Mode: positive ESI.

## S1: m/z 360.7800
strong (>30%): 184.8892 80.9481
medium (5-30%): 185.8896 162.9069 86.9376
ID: Reads as inorganic or metal-containing ion. Eluted at 5.2 min.

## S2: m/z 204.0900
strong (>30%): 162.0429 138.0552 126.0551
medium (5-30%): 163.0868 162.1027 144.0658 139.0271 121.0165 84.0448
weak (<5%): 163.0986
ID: Precursor loses C3H6 to 162.0429. Fragments with one fitting formula: 138.0552 C7H8NO2+, 84.0448 C4H6NO+. No confident formula. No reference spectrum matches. Eluted at 7.5 min.

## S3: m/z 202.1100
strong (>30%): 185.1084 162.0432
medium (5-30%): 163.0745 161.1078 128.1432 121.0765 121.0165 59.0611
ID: Fragments with one fitting formula: 161.1078 C10H13N2+, 121.0765 C7H9N2+. No confident formula. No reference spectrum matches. Eluted at 7.6 min.

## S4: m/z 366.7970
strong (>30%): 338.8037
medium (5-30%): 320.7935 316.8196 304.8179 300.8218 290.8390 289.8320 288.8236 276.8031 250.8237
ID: Reads as inorganic or metal-containing ion. Eluted at 8.3 min.

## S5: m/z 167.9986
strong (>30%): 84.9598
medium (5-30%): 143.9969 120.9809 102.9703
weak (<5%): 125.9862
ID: Reads as inorganic or metal-containing ion. Eluted at 2.5 min.

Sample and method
Mass spectrometer: Q Exactive
This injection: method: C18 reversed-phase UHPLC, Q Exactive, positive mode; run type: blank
Dataset: EMP 500 Metabolomics
Keywords: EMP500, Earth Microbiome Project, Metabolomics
